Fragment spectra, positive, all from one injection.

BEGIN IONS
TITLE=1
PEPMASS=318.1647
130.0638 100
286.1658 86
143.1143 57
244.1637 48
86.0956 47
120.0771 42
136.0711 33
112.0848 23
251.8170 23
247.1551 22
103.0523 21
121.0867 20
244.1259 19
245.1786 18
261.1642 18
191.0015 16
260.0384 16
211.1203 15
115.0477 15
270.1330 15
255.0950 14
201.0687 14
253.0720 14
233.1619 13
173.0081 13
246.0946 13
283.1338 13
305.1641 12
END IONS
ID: Ion formula probably C13H24N3O6+. This scan alone may not settle the call. tR 116 s.

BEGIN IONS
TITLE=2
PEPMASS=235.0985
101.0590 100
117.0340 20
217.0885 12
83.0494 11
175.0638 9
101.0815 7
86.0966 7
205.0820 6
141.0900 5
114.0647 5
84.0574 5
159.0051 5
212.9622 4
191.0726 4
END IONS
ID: Ion formula probably C10H19O4S+. This scan alone may not settle the call. tR 117 s.
Chance of each structure for C10H18O4S [M+H]+: 5-(4-carboxybutylsulfanyl)pentanoic acid, O=C(O)CCCCSCCCCC(=O)O: 11%; none of these: 89%
Peak formulas, by exact mass: 83.0494 C5H7O+; 101.0590 C5H9O2+; 117.0340 C8H5O+; 141.0900 C8H13O2+ (C2H6O2S lost); 191.0726 C8H15O3S+ (C2H4O lost); 217.0885 C10H17O3S+ (H2O lost)

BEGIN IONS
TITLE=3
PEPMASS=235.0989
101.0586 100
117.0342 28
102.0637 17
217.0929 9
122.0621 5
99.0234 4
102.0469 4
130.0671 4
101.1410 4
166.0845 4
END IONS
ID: Likely formula C10H18O4S ([M+H]+, ion C10H19O4S+). This scan alone may not settle the call. tR 117 s.
Peak formulas, by exact mass: 101.0586 C5H9O2+; 117.0342 C8H5O+

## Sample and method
Study organism: Homo sapiens
Acquired on: maXis
Medium: brain heart infusion broth
Material: culture supernatant
Method: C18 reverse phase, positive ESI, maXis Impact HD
Extract: SPE, 100% methanol elution
Setting: anaerobic
Data set: HMP cultures full set
Keywords: bacteria, cultures, gut
